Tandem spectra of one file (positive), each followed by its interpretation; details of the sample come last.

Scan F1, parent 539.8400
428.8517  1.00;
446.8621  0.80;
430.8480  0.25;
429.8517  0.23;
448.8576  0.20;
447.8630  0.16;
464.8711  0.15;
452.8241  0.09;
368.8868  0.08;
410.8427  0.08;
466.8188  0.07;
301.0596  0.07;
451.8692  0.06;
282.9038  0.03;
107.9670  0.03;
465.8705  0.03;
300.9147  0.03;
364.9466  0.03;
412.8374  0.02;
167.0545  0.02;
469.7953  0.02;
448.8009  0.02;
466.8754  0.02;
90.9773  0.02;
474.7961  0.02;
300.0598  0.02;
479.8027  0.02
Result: Likely inorganic or metal-containing ion. It comes off at 4.7 min.

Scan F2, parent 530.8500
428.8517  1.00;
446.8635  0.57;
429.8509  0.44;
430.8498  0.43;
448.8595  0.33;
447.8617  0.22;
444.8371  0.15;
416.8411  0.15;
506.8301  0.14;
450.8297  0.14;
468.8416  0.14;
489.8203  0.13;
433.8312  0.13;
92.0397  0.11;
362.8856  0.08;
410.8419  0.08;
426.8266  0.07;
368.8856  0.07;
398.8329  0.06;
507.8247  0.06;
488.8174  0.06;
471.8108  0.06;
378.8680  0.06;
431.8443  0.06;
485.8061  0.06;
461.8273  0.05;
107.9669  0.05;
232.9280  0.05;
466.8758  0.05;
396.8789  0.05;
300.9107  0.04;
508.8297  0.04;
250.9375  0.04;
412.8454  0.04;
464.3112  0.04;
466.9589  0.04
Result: Likely inorganic or metal-containing ion. It comes off at 5.3 min.

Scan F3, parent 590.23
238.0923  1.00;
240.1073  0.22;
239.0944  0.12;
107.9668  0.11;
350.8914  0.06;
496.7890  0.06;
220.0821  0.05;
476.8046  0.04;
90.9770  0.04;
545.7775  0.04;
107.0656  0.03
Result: No confident match or formula. It comes off at 5.3 min.

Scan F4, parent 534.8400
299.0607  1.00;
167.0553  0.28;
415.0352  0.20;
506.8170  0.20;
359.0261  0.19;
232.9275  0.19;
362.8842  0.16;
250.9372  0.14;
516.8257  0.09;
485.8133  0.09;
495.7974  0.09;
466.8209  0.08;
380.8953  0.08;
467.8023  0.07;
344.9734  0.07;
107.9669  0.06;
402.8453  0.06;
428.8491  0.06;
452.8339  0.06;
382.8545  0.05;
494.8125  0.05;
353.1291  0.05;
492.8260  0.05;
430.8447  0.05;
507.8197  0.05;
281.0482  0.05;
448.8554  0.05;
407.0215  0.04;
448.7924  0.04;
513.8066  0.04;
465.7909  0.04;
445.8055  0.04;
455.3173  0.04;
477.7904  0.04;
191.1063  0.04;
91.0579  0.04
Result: Likely inorganic or metal-containing ion. It comes off at 4.5 min.

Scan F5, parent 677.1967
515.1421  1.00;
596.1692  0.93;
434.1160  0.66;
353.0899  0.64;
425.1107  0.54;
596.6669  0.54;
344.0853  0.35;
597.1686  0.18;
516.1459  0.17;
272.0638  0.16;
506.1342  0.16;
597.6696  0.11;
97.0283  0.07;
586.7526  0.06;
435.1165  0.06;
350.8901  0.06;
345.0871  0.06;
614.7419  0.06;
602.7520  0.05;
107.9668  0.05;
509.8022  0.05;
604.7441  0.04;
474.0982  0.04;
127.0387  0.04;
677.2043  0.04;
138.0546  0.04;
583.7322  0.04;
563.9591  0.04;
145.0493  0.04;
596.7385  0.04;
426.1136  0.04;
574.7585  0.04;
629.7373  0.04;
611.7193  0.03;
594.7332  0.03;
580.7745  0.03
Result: No annotation. It comes off at 3.8 min.

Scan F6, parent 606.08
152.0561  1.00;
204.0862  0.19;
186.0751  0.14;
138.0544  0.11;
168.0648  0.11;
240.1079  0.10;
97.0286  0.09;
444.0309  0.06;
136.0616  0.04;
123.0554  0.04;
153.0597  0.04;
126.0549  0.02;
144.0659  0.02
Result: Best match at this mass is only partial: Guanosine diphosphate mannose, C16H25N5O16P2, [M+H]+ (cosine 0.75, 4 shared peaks). Small ions: 97.0286 C5H5O2+. It comes off at 3.9 min.

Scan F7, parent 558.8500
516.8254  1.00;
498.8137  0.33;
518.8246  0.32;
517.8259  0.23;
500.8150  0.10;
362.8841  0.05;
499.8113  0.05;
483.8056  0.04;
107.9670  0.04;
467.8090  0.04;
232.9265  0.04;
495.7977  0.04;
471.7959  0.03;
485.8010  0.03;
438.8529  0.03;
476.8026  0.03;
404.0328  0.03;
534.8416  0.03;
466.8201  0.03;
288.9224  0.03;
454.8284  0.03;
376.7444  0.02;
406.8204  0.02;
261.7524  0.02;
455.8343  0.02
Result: Likely inorganic or metal-containing ion. It comes off at 4.8 min.

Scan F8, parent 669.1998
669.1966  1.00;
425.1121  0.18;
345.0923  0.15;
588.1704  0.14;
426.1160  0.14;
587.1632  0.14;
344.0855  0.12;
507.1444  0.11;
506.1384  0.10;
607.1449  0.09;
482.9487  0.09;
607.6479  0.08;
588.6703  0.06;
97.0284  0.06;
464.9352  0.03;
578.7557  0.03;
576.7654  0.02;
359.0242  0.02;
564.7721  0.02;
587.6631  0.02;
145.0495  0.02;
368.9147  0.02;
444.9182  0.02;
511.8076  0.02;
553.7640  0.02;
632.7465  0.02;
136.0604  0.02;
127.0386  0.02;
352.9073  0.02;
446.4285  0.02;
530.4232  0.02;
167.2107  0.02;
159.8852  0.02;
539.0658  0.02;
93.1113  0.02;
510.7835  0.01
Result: Unknown. It comes off at 3.9 min.

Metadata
Source: Nostoc punctiforme
Mass spectrometer: Q Exactive
Preparation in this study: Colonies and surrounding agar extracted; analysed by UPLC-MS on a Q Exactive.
Run details: extract: colony and surrounding agar; strain: ATCC 29133 (PCC 73102); genotype: pks2 knockout
Data set: Nostoc punctiforme ATCC 29133
MassIVE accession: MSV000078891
